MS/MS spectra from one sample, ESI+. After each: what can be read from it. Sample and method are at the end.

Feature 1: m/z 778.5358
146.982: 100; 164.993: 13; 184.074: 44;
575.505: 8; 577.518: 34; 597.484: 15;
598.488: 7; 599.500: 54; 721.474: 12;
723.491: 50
Ion formula probably C42H78NNaO8P+. Class: Glycerophospholipids. Confidence 0.59. tR 363 s.
Peak formulas, by exact mass: 723.491 C39H73NaO8P+ (loss of C3H5N) | 599.500 C37H68NaO4+ | 575.505 C37H67O4+ | 164.993 C2H7NaO5P+ | 146.982 C2H5NaO4P+

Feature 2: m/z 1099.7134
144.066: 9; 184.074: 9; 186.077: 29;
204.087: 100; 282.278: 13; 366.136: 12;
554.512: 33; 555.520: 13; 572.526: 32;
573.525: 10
Ion formula probably C54H103N2O20+. Confidence 0.75. tR 380 s.
Peak formulas, by exact mass: 366.136 C24H18N2O2+• | 282.278 C18H36NO+ | 204.087 C8H14NO5+ | 186.077 C8H12NO4+ | 144.066 C6H10NO3+

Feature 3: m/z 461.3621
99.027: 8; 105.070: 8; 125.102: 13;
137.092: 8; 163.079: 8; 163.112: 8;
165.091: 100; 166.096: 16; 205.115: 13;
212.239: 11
[M+H]+ of C29H48O4; a weak lead is 13'-carboxy-alpha-tocopherol, Cc1c(C)c2c(c(C)c1O)CCC(C)(CCCC(C)CCCC(C)CCCC(C)C(=O)O)O2 or something close to it. Class: Prenol lipids. Confidence 0.57. tR 381 s.
Peak formulas, by exact mass: 165.091 C10H13O2+ | 163.112 C11H15O+ | 105.070 C8H9+
Ranked candidates for C29H48O4 [M+H]+: 0.57 13'-carboxy-alpha-tocopherol, Cc1c(C)c2c(c(C)c1O)CCC(C)(CCCC(C)CCCC(C)CCCC(C)C(=O)O)O2 | 0.43 other

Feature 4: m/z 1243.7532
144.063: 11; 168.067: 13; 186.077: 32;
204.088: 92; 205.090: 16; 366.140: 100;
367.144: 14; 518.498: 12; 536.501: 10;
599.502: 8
[M+H]+ of C60H110N2O24; a weak lead is iGb4Cer t18:0/16:1, CCCCCCC=CCCCCCCCC(=O)NC(COC1OC(CO)C(OC2OC(CO)C(O)C(OC3OC(CO)C(O)C(OC4OC(CO)C(O)C(O)C4NC(C)=O)C3O)C2O)C(O)C1O)C(O)C(O)CCCCCCCCCCCCCC or something close to it. Class: Sphingolipids. This scan alone may not settle the call. Confidence 0.51. tR 388 s.
Peak formulas, by exact mass: 366.140 C14H24NO10+ | 204.088 C8H14NO5+ | 168.067 C11H8N2+•

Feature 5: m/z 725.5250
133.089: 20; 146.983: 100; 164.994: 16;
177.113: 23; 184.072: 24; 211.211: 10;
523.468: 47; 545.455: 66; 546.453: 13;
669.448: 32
No confident formula. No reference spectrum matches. tR 393 s.

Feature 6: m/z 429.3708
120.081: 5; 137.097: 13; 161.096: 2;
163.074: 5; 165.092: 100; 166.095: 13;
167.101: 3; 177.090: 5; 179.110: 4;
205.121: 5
Composition C29H49O2+; not identified further. This scan alone may not settle the call. tR 394 s.

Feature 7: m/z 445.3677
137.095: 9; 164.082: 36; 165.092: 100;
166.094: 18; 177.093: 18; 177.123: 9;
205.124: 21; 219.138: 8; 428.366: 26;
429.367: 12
Composition C29H49O3+; not identified further. This scan alone may not settle the call. Confidence 0.95. tR 396 s.
Peak formulas, by exact mass: 428.366 C29H48O2+• | 219.138 C14H19O2+ | 165.092 C10H13O2+

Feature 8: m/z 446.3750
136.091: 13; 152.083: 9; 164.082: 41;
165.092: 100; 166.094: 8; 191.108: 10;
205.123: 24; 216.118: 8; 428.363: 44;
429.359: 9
Precursor loses H2O to 428.363. Small ions: 165.092 C10H13O2+. Ranked ion formulas (unconfirmed): C27H48N3O2+, score 0.11. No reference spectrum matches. tR 397 s.

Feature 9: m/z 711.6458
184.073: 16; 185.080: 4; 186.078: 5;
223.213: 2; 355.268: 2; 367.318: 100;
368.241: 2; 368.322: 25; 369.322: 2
Ion formula probably C42H88NaO6+. Confidence 0.88. tR 402 s.
Peak formulas, by exact mass: 367.318 C21H44NaO3+

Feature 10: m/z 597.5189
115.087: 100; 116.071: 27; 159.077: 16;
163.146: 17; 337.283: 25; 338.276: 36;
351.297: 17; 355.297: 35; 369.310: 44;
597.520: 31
[M+H]+ of C35H68N2O5; probably NAOrn 14:0/16:0, CCCCCCCCCCCCCC(=O)OC(CCCCCCCC)CCCCCCC(=O)NC(CCCN)C(=O)O or a near isomer. Class: Carboxylic acids and derivatives. Confidence 0.76. tR 402 s.
Peak formulas, by exact mass: 597.520 C35H69N2O5+ precursor | 369.310 C21H41N2O3+ | 355.297 C20H39N2O3+ | 337.283 C20H37N2O2+ | 159.077 C6H11N2O3+ | 116.071 C5H10NO2+ | 115.087 C5H11N2O+
Ranked candidates for C35H68N2O5 [M+H]+: 0.10 NAOrn 14:0/16:0, CCCCCCCCCCCCCC(=O)OC(CCCCCCCC)CCCCCCC(=O)NC(CCCN)C(=O)O | 0.05 5-amino-2-(7-octadecanoyloxydodecanoylamino)pentanoic acid, CCCCCCCCCCCCCCCCCC(=O)OC(CCCCC)CCCCCC(=O)NC(CCCN)C(=O)O | 0.05 5-amino-2-(9-decanoyloxyicosanoylamino)pentanoic acid, CCCCCCCCCCCC(CCCCCCCC(=O)NC(CCCN)C(=O)O)OC(=O)CCCCCCCCC | 0.04 CCCCCCCCCCCCCCC(=O)OC(CCCCCCC)CCCCCCC(=O)NC(CCCN)C(=O)O | 0.03 5-amino-2-(9-dodecanoyloxyoctadecanoylamino)pentanoic acid, CCCCCCCCCCCC(=O)OC(CCCCCCCCC)CCCCCCCC(=O)NC(CCCN)C(=O)O | 0.73 other

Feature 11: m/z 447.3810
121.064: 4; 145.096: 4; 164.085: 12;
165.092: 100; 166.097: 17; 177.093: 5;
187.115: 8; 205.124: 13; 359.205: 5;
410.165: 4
Likely formula C29H50O3 ([M+H]+, ion C29H51O3+). Class: Prenol lipids. This scan alone may not settle the call. Confidence 0.80. tR 404 s.
Peak formulas, by exact mass: 165.092 C10H13O2+
Ranked candidates for C29H50O3 [M+H]+: 0.20 13-hydroxy-alpha-tocopherol, Cc1c(C)c2c(c(C)c1O)CCC(C)(CCCC(C)CCCC(C)CCCC(C)CO)O2 | 0.12 Cc1c(C)c2c(c(C)c1O)CCC(C)(CCCC(C)CC(O)CC(C)CCCC(C)C)O2 | 0.06 Cc1c(C)c2c(c(C)c1O)CCC(C)(CCCCCCCCCCCCCCCCO)O2 | 0.04 Cc1c(C)c2c(c(C)c1O)CCC(C)(CCCC(C)CCCC(C)CCC(O)C(C)C)O2 | 0.04 Cc1c(C)c2c(c(C)c1O)CCC(C)(CCCC(C)CCCC(C)CCCC(C)(C)O)O2 | 0.54 other

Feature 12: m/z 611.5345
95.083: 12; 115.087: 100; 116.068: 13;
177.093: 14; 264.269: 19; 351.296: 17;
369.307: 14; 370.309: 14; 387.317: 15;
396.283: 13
[M+H]+ of C36H70N2O5; a weak lead is NAOrn 15:0/16:0, CCCCCCCCCCCCCCC(=O)OC(CCCCCCCC)CCCCCCC(=O)NC(CCCN)C(=O)O or something close to it. Confidence 0.62. tR 413 s.
Peak formulas, by exact mass: 264.269 C18H34N+ | 115.087 C5H11N2O+

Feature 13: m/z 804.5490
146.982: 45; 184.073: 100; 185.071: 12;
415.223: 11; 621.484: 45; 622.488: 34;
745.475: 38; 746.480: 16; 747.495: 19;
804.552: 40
Ion formula probably C44H80NNaO8P+. Class: Glycerophospholipids. Confidence 0.59. tR 416 s.
Peak formulas, by exact mass: 804.552 C44H80NNaO8P+ precursor | 747.495 C41H73NaO8P+ (loss of C3H7N) | 745.475 C41H71NaO8P+ (loss of C3H9N) | 146.982 C2H5NaO4P+

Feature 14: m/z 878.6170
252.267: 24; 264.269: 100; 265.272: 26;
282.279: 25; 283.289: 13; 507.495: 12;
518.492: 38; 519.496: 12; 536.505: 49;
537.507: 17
A weak lead: Hex2Cer 34:1;O3, C46H87NO14, [M+H]+. Confidence 0.85. tR 418 s.
Peak formulas, by exact mass: 536.505 C34H66NO3+ | 518.492 C34H64NO2+ | 282.279 C18H36NO+ | 264.269 C18H34N+

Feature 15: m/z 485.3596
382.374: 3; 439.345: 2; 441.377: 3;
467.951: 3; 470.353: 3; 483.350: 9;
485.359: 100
Ion formula probably C29H50NaO4+. This ion alone may not settle the call. tR 420 s.

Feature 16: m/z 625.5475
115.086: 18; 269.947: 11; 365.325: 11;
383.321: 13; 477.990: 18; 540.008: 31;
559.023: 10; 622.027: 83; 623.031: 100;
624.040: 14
Composition C37H73N2O5+; not identified further. Some main peaks are unassigned, so the spectrum may be mixed. tR 431 s.

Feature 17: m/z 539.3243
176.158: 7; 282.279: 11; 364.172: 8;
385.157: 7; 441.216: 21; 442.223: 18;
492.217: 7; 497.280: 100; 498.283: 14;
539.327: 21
Ion formula probably C31H49NaO4P+. This ion alone may not settle the call. Confidence 0.72. tR 436 s.
Peak formulas, by exact mass: 539.327 C31H49NaO4P+ precursor | 497.280 C28H43NaO4P+ (loss of C3H6) | 442.223 C24H36NaO4P+• | 441.216 C24H35NaO4P+ (loss of C7H14)

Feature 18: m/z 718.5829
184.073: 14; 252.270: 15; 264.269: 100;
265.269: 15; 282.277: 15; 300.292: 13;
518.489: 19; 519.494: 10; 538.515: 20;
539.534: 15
Likely the lipid HexCer 34:0;O3 (C40H79NO9, [M+H]+). Confidence 0.76. tR 436 s.
Peak formulas, by exact mass: 264.269 C18H34N+ | 184.073 C9H12O4+•

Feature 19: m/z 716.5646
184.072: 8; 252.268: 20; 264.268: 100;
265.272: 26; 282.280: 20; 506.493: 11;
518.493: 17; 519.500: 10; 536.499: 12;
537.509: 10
Likely the lipid HexCer 34:1;O3 (C40H77NO9, [M+H]+). Confidence 0.70. tR 437 s.
Peak formulas, by exact mass: 518.493 C34H64NO2+ | 506.493 C33H64NO2+ | 282.280 C18H36NO+ | 264.268 C18H34N+ | 252.268 C17H34N+

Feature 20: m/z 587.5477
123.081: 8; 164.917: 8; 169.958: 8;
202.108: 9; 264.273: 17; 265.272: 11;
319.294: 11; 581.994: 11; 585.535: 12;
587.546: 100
Ion formula probably C36H72N2NaO2+. This ion alone may not settle the call. tR 441 s.

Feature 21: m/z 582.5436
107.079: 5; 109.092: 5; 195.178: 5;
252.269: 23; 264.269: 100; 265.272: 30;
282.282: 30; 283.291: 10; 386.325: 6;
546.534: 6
Likely formula C36H71NO4 ([M+H]+, ion C36H72NO4+). Class: Sphingolipids. This scan alone may not settle the call. Confidence 0.84. tR 441 s.
Peak formulas, by exact mass: 386.325 C22H44NO4+ | 264.269 C18H34N+ | 252.269 C17H34N+

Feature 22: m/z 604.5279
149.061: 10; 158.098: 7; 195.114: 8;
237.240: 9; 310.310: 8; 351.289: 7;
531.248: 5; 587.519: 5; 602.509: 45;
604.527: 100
Composition C36H71NNaO4+; not identified further. This ion alone may not settle the call. tR 442 s.

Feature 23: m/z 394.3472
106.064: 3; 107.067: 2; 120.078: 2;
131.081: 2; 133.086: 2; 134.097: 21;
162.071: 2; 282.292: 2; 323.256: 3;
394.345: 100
[M+H]+ of C28H43N, probably DODPA, CC(C)(C)CC(C)(C)c1ccc(Nc2ccc(C(C)(C)CC(C)(C)C)cc2)cc1. Confidence 0.74. tR 443 s.
Peak formulas, by exact mass: 394.345 C28H44N+ precursor | 134.097 C9H12N+
Ranked candidates for C28H43N [M+H]+: 0.74 DODPA, CC(C)(C)CC(C)(C)c1ccc(Nc2ccc(C(C)(C)CC(C)(C)C)cc2)cc1 | 0.26 other

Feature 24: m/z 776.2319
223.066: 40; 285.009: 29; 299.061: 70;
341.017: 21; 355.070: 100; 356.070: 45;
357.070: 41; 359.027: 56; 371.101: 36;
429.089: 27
Likely siloxane background ion. Confidence 0.95. tR 447 s.

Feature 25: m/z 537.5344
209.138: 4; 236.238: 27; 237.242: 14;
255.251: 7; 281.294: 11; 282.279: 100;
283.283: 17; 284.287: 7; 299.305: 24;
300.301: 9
[M+H]+ of C34H68N2O2; a weak lead is N-[2-(hexadecanoylamino)ethyl]hexadecanamide, CCCCCCCCCCCCCCCC(=O)NCCNC(=O)CCCCCCCCCCCCCCC or something close to it. Class: Fatty Acyls. Confidence 0.50. tR 447 s.
Peak formulas, by exact mass: 299.305 C18H39N2O+ | 282.279 C18H36NO+ | 281.294 C18H37N2+ | 236.238 C16H30N+
Ranked candidates for C34H68N2O2 [M+H]+: 0.40 N-[2-(hexadecanoylamino)ethyl]hexadecanamide, CCCCCCCCCCCCCCCC(=O)NCCNC(=O)CCCCCCCCCCCCCCC | 0.04 2-hexyl-N-[2-(2-hexyldecanoylamino)ethyl]decanamide, CCCCCCCCC(CCCCCC)C(=O)NCCNC(=O)C(CCCCCC)CCCCCCCC | 0.56 other

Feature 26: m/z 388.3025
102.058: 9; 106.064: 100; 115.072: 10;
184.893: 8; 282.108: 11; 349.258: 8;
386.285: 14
Ion formula probably C17H38N7O3+. Confidence 0.66. tR 450 s.
Peak formulas, by exact mass: 106.064 C7H8N+
Ranked candidates for C17H37N7O3 [M+H]+: 0.50 Gusperimus, N=C(N)NCCCCCCC(=O)NC(O)C(=O)NCCCCNCCCN | 0.50 other

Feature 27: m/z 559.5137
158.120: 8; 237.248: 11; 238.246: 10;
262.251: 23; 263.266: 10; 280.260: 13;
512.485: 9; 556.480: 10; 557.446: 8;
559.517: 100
Ion formula probably C34H68N2NaO2+. This ion alone may not settle the call. tR 451 s.

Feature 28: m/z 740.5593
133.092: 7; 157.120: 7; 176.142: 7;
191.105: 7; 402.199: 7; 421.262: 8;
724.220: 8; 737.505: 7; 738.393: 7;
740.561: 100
Ion formula probably C42H79NO7P+. This scan alone may not settle the call. tR 453 s.

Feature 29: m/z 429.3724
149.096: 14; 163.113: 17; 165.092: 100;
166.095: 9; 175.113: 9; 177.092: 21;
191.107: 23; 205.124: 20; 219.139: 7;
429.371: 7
Likely formula C29H48O2 ([M+H]+, ion C29H49O2+). Class: Prenol lipids. Confidence 0.72. tR 455 s.
Peak formulas, by exact mass: 429.371 C29H49O2+ precursor | 219.139 C14H19O2+ | 191.107 C12H15O2+ | 177.092 C11H13O2+ | 165.092 C10H13O2+ | 149.096 C10H13O+
Ranked candidates for C29H48O2 [M+H]+: 0.30 C=C(C)CCCC(C)CCCC(C)CCCC1(C)CCc2c(C)c(O)c(C)c(C)c2O1 | 0.03 C=C(C)C(CCC(C)CCCC(C)C)CCC1(C)CCc2c(C)c(O)c(C)c(C)c2O1 | 0.67 other

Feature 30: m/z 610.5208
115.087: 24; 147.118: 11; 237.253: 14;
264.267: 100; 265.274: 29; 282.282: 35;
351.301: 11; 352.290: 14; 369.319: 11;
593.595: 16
Ion formula probably C40H68NO3+. This scan alone may not settle the call. tR 459 s.

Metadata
Species: Mus musculus
MS platform: impact
Genotype: ApoE knockout
Material: feces
Project: ApoE-Knockout Mice Hypoxia Antibiotics
Keywords: Fecal, Mouse, Hypoxia
